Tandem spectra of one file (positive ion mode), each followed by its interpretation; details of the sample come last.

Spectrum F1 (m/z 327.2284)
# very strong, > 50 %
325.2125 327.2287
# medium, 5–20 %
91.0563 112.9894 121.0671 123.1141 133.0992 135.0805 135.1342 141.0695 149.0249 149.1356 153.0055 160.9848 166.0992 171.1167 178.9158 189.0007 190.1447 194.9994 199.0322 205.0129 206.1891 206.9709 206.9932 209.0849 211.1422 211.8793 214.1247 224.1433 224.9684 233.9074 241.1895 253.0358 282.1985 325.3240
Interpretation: Best ion formula, uncertain: C20H32NaO2+. This ion alone may not settle the call. RT 2.6 min.

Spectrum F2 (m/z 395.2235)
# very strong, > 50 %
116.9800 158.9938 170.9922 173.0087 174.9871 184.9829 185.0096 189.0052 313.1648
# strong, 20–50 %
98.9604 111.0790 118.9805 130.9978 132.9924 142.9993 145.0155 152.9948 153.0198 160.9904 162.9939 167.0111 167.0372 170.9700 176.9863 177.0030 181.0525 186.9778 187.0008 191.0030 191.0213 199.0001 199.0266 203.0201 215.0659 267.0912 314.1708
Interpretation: Likely metal adduct ion. This scan alone may not settle the call. Confidence 0.63. RT 3.1 min.

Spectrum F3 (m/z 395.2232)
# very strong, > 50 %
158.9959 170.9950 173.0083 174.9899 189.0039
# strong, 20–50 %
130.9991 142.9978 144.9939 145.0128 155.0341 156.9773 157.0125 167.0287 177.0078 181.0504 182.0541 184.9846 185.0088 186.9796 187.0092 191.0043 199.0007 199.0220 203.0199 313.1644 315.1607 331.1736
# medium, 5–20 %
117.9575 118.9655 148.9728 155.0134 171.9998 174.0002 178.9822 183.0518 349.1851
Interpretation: Likely metal adduct ion. This scan alone may not settle the call. Confidence 0.67. RT 3.2 min.

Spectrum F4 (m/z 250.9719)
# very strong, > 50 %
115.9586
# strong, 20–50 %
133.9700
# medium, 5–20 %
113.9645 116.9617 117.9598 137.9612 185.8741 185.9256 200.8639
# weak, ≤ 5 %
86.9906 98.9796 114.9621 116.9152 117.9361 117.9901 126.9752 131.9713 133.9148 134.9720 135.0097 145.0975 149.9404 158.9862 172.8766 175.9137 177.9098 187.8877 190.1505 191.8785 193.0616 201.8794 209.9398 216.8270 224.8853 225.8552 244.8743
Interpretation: Formula candidates: C7H8ClN2O2S2+ (score 0.18, explains 65%). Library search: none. RT 3.8 min.

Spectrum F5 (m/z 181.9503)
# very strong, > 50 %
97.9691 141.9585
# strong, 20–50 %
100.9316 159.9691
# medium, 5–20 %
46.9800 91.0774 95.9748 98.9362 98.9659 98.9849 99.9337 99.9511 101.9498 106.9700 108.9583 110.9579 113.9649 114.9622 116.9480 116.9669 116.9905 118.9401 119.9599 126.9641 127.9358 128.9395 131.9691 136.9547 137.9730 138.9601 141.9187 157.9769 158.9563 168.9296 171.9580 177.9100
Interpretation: Likely inorganic or metal-containing ion. This scan alone may not settle the call. Confidence 0.78. RT 3.9 min.

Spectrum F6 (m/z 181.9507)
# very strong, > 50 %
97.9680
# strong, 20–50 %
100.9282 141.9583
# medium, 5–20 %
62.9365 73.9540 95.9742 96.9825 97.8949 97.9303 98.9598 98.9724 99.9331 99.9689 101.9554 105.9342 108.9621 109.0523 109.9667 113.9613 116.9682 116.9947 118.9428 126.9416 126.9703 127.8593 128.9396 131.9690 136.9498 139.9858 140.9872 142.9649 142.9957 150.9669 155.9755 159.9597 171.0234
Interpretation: Likely inorganic or metal-containing ion. This scan alone may not settle the call. Confidence 0.78. RT 4.0 min.

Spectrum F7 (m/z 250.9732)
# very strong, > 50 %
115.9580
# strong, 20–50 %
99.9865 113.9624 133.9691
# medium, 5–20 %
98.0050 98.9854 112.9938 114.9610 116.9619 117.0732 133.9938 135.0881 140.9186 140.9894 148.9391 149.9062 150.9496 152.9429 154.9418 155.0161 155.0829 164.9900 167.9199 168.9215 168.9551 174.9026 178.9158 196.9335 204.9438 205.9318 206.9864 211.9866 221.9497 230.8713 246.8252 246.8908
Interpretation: Formula candidates: C7H4N2NaO5S+ (score 0.13, explains 70%). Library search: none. RT 4.4 min.

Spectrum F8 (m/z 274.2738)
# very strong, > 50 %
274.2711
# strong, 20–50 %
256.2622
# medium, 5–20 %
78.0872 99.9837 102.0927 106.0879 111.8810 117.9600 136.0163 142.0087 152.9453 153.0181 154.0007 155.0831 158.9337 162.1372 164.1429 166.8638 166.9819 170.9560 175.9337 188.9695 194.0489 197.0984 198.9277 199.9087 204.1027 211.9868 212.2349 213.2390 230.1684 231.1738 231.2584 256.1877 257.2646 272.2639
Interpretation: Best ion formula, uncertain: C16H36NO2+. RT 5.9 min.

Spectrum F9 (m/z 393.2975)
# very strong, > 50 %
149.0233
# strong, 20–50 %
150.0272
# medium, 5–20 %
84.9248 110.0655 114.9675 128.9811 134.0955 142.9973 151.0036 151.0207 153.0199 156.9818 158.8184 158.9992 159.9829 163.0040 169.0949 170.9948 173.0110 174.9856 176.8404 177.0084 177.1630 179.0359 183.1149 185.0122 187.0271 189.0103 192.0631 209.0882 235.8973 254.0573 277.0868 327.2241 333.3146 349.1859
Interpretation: Best ion formula, uncertain: C22H42NaO4+. This scan alone may not settle the call. RT 7.1 min.

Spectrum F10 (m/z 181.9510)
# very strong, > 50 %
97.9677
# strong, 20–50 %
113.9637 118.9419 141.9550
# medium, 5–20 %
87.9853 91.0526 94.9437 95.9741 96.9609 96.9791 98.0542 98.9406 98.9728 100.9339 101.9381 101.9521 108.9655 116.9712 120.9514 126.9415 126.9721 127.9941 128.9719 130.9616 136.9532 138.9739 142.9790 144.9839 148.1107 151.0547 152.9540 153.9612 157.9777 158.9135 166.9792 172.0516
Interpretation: Likely inorganic or metal-containing ion. This scan alone may not settle the call. Confidence 0.78. RT 7.9 min.

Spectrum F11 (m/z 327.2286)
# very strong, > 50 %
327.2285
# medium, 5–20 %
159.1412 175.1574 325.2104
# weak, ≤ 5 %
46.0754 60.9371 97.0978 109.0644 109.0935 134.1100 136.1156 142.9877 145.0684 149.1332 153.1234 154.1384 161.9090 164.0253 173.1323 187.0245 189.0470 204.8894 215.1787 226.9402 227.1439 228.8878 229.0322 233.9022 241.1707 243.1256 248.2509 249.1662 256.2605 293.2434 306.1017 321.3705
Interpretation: Best ion formula, uncertain: C20H32NaO2+. This ion alone may not settle the call. RT 10.6 min.

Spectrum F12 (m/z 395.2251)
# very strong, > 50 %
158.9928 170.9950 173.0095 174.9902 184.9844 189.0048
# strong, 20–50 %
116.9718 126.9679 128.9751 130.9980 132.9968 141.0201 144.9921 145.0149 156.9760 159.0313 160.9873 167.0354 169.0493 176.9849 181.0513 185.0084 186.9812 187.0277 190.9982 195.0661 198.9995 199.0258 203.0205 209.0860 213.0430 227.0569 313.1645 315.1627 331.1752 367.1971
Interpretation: Likely metal adduct ion. This scan alone may not settle the call. Confidence 0.62. RT 11.2 min.

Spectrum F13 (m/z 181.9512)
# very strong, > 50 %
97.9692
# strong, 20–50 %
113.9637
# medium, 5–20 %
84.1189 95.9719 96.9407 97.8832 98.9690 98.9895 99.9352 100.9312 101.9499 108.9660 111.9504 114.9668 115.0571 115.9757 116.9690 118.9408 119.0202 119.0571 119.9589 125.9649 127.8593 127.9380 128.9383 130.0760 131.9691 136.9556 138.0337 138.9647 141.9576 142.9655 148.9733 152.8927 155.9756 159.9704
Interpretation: Likely inorganic or metal-containing ion. Confidence 0.80. RT 11.9 min.

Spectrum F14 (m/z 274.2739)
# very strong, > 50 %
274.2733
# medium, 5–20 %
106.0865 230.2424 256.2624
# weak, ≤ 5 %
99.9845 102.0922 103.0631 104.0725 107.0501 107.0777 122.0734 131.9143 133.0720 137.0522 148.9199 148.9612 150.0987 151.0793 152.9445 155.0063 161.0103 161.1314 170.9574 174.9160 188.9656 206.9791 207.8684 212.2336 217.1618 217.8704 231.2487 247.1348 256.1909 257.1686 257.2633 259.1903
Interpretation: Best ion formula, uncertain: C16H36NO2+. RT 14.0 min.

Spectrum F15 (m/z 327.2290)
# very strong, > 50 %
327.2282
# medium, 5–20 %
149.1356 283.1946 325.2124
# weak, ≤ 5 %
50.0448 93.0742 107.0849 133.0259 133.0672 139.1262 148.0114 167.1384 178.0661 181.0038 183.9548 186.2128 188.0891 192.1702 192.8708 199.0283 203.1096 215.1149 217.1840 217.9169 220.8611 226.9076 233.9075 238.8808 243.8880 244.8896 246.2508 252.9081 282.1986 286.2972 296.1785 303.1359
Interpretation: Best ion formula, uncertain: C20H32NaO2+. This ion alone may not settle the call. RT 14.6 min.

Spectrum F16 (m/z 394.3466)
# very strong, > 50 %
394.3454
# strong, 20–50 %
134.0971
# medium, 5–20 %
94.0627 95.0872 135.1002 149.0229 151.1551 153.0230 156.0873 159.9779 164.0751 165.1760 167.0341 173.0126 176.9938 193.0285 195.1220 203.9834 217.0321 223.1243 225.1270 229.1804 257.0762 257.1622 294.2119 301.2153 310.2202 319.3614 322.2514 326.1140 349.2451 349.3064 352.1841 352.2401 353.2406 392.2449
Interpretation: Likely DODPA, CC(C)(C)CC(C)(C)c1ccc(Nc2ccc(C(C)(C)CC(C)(C)C)cc2)cc1 or a close isomer (C28H43N, [M+H]+). RT 14.8 min.

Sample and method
Organism or sample type: Homo sapiens
MS platform: maXis
Study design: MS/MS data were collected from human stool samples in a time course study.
Method: maXis instrument, MS/MS
Material: stool
Project: Human Stool Study from Human Stool
Keywords: Human, Time Course, Stool
